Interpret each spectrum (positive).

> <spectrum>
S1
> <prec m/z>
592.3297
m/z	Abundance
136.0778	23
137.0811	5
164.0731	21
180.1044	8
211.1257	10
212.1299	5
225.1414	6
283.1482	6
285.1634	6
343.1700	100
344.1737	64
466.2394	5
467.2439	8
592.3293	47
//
Best ion formula, uncertain: C28H50NO12+. This spectrum alone may not be enough to confirm it. RT = 5.8 min

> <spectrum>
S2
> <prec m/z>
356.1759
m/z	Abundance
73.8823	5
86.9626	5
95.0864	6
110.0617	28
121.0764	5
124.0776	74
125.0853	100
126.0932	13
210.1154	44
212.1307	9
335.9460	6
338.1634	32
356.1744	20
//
Mass differences fit H2O to 338.1634. Small ions: 95.0864 C7H11+. No confident formula. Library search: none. RT = 4.5 min

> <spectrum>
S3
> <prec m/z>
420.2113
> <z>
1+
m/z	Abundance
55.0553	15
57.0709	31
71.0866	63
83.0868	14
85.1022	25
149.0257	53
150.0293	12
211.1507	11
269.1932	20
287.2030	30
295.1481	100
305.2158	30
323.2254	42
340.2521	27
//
Small ions: 85.1022 C6H13+. No confident formula. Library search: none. RT = 4.8 min

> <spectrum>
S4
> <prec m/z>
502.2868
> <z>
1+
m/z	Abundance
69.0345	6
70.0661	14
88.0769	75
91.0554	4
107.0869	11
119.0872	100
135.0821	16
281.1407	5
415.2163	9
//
Small ions: 70.0661 C4H8N+, 69.0345 C4H5O+. No confident formula. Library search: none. RT = 6.7 min

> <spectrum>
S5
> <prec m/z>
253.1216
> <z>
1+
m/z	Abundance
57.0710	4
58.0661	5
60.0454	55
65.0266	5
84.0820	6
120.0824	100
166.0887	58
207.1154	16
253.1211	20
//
Mass differences fit CH2O2 to 207.1154. Small ions: 60.0454 C2H6NO+, 58.0661 C3H8N+. No confident formula. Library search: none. RT = 3.2 min

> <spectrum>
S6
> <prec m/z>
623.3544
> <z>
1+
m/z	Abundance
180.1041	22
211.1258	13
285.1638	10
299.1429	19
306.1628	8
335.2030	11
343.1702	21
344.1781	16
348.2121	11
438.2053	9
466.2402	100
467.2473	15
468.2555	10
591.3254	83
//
Mass differences fit CH4O to 591.3254. No confident formula. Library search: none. RT = 4.8 min

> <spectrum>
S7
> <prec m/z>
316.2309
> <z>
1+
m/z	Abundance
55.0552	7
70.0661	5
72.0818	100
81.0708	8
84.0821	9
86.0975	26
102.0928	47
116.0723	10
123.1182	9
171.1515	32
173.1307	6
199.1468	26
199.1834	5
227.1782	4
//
Small ions: 81.0708 C6H9+, 72.0818 C4H10N+, 70.0661 C4H8N+, 55.0552 C4H7+. No confident formula. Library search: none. RT = 3.6 min

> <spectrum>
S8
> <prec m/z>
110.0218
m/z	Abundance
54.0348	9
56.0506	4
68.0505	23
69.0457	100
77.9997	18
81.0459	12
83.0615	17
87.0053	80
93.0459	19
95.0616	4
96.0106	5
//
Small ions: 54.0348 C3H4N+. No confident formula. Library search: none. RT = 8.4 min

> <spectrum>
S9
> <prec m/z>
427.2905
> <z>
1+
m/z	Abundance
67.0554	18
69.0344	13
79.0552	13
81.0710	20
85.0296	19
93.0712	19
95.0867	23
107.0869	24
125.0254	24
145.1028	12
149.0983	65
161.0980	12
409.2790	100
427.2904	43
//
Mass differences fit H2O to 409.2790. Small ions: 79.0552 C6H7+, 69.0344 C4H5O+. No confident formula. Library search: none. RT = 7.3 min

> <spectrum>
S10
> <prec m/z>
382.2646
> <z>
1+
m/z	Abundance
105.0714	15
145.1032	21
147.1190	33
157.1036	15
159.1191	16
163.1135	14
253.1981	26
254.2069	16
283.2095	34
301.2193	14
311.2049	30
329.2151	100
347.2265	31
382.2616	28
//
Mass differences fit H2O + NH3 to 347.2265. No confident formula. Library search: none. RT = 4.9 min

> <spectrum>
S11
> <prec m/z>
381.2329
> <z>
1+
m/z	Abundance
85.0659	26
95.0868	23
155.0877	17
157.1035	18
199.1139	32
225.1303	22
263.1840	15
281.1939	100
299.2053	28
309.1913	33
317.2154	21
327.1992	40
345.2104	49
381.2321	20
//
Mass differences fit 2 H2O to 345.2104, 3 H2O to 327.1992, CH2O2 + H2O to 317.2154. No confident formula. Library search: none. RT = 4.7 min

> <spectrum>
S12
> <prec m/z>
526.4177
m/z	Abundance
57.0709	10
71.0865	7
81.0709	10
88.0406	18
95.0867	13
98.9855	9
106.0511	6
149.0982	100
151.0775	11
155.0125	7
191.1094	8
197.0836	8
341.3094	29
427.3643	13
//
Small ions: 81.0709 C6H9+, 71.0865 C5H11+. No confident formula. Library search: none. RT = 7.3 min

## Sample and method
Organism: Mus musculus
Acquired on: Q Exactive
Dataset: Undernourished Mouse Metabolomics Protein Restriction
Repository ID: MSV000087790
